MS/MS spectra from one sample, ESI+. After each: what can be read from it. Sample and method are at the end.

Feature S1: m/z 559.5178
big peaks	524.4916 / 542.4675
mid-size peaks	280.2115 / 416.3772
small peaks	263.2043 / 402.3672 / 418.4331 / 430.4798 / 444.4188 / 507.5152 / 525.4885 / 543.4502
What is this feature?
Ion formula probably C36H67N2O2+. A better scan would help confirm this. Some main peaks are unassigned, so the spectrum may be mixed. RT 12.6 min.

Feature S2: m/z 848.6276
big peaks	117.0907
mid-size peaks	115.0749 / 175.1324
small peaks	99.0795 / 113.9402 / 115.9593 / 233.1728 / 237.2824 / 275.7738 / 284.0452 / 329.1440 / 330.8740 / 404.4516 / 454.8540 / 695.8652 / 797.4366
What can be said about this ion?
Likely CC(O)COC(C)COC(C)COC(C)COC(C)COC(C)COC(C)COC(C)COC(C)COC(C)COC(C)COC(C)COC(C)COC(C)CO (C42H86O15, [M+NH4]+). Class: Organooxygen compounds. Estimated probability 0.76. RT 12.6 min.
Structure candidates for C42H86O15 [M+NH4]+, most likely first: CC(O)COC(C)COC(C)COC(C)COC(C)COC(C)COC(C)COC(C)COC(C)COC(C)COC(C)COC(C)COC(C)COC(C)CO 0.76; something else 0.24
Peak assignments: 329.1440 = C12H25O10+; 175.1324 = C9H19O3+; 117.0907 = C6H13O2+; 115.0749 = C6H11O2+; 99.0795 = C6H11O+

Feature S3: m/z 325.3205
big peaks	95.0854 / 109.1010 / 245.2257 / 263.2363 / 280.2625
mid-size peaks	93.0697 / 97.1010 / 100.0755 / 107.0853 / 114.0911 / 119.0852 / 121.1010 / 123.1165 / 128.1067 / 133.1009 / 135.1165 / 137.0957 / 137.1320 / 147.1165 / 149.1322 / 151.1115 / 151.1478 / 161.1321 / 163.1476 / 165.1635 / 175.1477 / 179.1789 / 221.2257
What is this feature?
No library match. Formula candidates: C20H41N2O+ (score 0.20, explains 83%). Losses from the precursor: C2H7N to 280.2625. By mass alone: 165.1635 C12H21+, 151.1478 C11H19+, 137.1320 C10H17+, 128.1067 C7H14NO+, 123.1165 C9H15+, 121.1010 C9H13+, 119.0852 C9H11+, 114.0911 C6H12NO+, 109.1010 C8H13+, 107.0853 C8H11+, 100.0755 C5H10NO+, 97.1010 C7H13+, 95.0854 C7H11+, 93.0697 C7H9+. RT 12.7 min.

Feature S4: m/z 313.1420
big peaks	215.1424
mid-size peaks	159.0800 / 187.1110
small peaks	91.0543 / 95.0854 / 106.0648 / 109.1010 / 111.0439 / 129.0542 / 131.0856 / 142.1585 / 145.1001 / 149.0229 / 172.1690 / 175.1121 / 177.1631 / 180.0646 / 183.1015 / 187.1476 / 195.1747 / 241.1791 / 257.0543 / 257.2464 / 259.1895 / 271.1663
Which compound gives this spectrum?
Ion formula probably C19H21O4+. Estimated probability 0.60. RT 12.8 min.
Peak assignments: 215.1424 = C15H19O+ (C4H2O3 lost); 187.1110 = C13H15O+ (C6H6O3 lost); 159.0800 = C11H11O+ (C8H10O3 lost); 111.0439 = C6H7O2+; 91.0543 = C7H7+

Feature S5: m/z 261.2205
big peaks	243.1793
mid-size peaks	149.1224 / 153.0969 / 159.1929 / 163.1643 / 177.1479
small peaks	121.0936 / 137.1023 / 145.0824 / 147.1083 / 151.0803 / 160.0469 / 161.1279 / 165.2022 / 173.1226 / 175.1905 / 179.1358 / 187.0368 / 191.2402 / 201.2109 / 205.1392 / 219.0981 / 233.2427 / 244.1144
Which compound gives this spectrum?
The ion is C18H29O+. A better scan would help confirm this. Some main peaks are unassigned, so the spectrum may be mixed. RT 12.9 min.

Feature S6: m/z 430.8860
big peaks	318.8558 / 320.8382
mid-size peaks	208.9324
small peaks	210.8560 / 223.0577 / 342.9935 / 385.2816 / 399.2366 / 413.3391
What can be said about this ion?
Likely inorganic or metal-containing ion. Estimated probability 0.65. RT 13.0 min.

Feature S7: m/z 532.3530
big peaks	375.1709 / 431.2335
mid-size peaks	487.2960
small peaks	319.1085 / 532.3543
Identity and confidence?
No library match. Formula candidates: C31H51NO4P+ (score 0.32, explains 96%). Losses from the precursor: C2H7N to 487.2960. RT 13.0 min.

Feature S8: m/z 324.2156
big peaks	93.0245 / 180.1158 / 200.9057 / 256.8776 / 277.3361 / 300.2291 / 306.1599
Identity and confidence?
Ion formula probably C18H30NO4+. A better scan would help confirm this. RT 13.1 min.

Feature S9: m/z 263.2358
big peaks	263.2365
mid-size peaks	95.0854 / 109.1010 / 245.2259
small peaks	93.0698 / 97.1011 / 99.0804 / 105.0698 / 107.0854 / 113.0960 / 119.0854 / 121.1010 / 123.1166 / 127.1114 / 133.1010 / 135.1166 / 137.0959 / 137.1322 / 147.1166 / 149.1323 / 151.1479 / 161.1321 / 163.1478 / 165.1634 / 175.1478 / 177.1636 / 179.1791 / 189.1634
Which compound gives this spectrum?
The ion is C18H31O+. Class: Fatty Acyls. Estimated probability 1.00. RT 13.1 min.
Peak assignments: 263.2365 = C18H31O+ (precursor); 245.2259 = C18H29+ (H2O lost); 189.1634 = C14H21+ (C4H10O lost); 179.1791 = C13H23+ (C5H8O lost); 177.1636 = C13H21+ (C5H10O lost); 175.1478 = C13H19+ (C5H12O lost); 165.1634 = C12H21+ (C6H10O lost); 163.1478 = C12H19+ (C6H12O lost); 161.1321 = C12H17+ (C6H14O lost); 151.1479 = C11H19+ (C7H12O lost); 149.1323 = C11H17+ (C7H14O lost); 147.1166 = C11H15+ (C7H16O lost); 137.1322 = C10H17+ (C8H14O lost); 137.0959 = C9H13O+ (C9H18 lost); 135.1166 = C10H15+ (C8H16O lost); 133.1010 = C10H13+ (C8H18O lost); 127.1114 = C8H15O+ (C10H16 lost); 123.1166 = C9H15+ (C9H16O lost); 121.1010 = C9H13+ (C9H18O lost); 119.0854 = C9H11+ (C9H20O lost); 113.0960 = C7H13O+ (C11H18 lost); 109.1010 = C8H13+ (C10H18O lost); 107.0854 = C8H11+ (C10H20O lost); 105.0698 = C8H9+ (C10H22O lost); 99.0804 = C6H11O+ (C12H20 lost); 97.1011 = C7H13+ (C11H18O lost); 95.0854 = C7H11+ (C11H20O lost); 93.0698 = C7H9+ (C11H22O lost)

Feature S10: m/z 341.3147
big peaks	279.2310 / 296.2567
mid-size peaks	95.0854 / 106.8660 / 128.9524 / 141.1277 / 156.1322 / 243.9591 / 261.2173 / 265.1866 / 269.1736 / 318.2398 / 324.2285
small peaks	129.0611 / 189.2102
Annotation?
Ion formula probably C20H41N2O2+. A better scan would help confirm this. RT 13.1 min.

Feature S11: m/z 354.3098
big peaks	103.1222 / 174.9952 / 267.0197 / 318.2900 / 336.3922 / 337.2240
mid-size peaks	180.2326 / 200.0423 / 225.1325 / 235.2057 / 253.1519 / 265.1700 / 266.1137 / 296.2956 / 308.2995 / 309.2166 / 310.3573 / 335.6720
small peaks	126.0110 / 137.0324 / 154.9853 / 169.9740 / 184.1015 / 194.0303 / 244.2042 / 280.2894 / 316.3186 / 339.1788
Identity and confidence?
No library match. No confident formula. Losses from the precursor: 2 H2O to 318.2900. By mass alone: 103.1222 C5H15N2+. RT 13.2 min.

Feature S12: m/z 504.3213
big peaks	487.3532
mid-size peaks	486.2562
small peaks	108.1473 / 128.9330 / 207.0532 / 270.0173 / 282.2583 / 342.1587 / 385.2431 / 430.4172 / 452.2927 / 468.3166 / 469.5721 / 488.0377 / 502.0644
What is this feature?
Ion formula probably C29H47NO4P+. A better scan would help confirm this. Some main peaks are unassigned, so the spectrum may be mixed. RT 13.2 min.

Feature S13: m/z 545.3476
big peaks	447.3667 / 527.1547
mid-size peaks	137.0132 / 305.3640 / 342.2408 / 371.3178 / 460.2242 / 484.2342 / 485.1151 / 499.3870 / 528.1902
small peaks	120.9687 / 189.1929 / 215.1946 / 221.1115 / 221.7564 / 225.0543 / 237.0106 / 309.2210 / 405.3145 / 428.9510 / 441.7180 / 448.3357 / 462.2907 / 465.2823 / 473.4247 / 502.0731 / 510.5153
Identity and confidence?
Ion formula probably C31H50N2O4P+. This ion alone may not settle the call. RT 13.2 min.

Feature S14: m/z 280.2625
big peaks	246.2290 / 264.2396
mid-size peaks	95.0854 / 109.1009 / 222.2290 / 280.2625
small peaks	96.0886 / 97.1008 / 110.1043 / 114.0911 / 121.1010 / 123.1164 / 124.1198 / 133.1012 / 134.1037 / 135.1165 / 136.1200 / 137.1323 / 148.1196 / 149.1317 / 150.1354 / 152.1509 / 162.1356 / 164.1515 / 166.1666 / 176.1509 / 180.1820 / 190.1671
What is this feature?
The ion is C18H34NO+. A better scan would help confirm this. Some main peaks are unassigned, so the spectrum may be mixed. RT 13.2 min.

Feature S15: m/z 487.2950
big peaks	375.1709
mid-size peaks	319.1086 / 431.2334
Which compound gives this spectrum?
Tentatively CC(C)(C)c1cc2c(c(C(C)(C)C)c1)OP(=O)(O)Oc1c(cc(C(C)(C)C)cc1C(C)(C)C)C2 (C29H43O4P, [M+H]+). Class: Organic phosphoric acids and derivatives. Estimated probability 0.54. RT 13.2 min.
Structure candidates for C29H43O4P [M+H]+, most likely first: CC(C)(C)c1cc2c(c(C(C)(C)C)c1)OP(=O)(O)Oc1c(cc(C(C)(C)C)cc1C(C)(C)C)C2 0.54; CC(C)(C)c1ccc2c(C(C)(C)C)c1Cc1c(C(C)(C)C)ccc(c1C(C)(C)C)OP(=O)(O)O2 0.04; COP1(=O)Oc2c(cc(C(C)(C)C)cc2C(C)(C)C)-c2cc(C(C)(C)C)cc(C(C)(C)C)c2O1 0.04; CC(C)(C)c1cc2c(c(C(C)(C)C)c1)Cc1c(cc(C(C)(C)C)cc1C(C)(C)C)OP(=O)(O)O2 0.04; something else 0.34
Peak assignments: 431.2334 = C25H36O4P+ (C4H8 lost); 375.1709 = C21H28O4P+ (C8H16 lost); 319.1086 = C17H20O4P+ (C12H24 lost)

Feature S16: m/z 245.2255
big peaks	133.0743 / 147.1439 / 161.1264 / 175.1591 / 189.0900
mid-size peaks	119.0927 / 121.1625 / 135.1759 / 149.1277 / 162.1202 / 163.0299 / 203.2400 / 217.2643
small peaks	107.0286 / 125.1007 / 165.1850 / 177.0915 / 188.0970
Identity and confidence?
The ion is C18H29+. A better scan would help confirm this. Some main peaks are unassigned, so the spectrum may be mixed. RT 13.3 min.

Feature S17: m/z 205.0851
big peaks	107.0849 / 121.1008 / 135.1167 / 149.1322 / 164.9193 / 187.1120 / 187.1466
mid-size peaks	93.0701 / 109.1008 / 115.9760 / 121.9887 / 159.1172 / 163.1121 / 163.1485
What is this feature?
The ion is C12H13O3+. A better scan would help confirm this. RT 13.3 min.

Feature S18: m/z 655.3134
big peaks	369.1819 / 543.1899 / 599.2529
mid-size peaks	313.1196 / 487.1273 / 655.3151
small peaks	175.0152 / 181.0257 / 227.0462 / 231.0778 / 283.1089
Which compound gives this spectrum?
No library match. Formula candidates: C40H44N2NaO5+ (score 0.20, explains 100%). Losses from the precursor: C4H8 to 599.2529. RT 13.3 min.

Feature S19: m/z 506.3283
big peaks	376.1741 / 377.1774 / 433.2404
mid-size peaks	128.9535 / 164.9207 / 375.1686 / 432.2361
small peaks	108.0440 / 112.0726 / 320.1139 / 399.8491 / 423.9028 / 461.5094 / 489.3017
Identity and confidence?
Ion formula probably C29H47NO4P+. The selected precursor is its M+2 isotope peak. RT 13.4 min.

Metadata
Source: Mus musculus
Instrument: LTQ Orbitrap Velos
Study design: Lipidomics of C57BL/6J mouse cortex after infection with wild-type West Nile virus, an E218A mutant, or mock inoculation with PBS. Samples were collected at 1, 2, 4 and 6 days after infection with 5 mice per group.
Sample metadata: time: 2 days; treatment: wild-type West Nile virus; method: LC-MS/MS lipidomics, positive mode, C18 150 mm; material: brain cortex; extract: MPLEx chloroform/methanol, lipid phase; strain: C57BL/6J
Study: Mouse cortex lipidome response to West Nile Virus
Keywords: omics, lipidomics, WNV
